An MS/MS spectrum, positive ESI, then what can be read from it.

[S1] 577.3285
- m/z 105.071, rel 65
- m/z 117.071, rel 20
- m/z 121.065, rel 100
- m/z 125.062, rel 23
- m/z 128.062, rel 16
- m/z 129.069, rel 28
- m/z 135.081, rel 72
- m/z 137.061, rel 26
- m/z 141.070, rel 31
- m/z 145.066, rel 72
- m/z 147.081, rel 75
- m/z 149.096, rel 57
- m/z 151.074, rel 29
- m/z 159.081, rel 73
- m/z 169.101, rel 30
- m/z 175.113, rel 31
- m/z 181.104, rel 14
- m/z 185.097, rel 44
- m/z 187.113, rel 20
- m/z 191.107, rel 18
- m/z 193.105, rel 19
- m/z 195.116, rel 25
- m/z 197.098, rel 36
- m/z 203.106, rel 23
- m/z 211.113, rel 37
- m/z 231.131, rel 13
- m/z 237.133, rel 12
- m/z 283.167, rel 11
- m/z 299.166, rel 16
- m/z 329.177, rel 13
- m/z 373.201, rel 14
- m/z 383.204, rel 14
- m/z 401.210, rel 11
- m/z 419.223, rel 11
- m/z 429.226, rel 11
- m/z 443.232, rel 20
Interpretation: Small ions: 169.101 C13H13+, 141.070 C11H9+, 135.081 C9H11O+, 105.071 C8H9+.
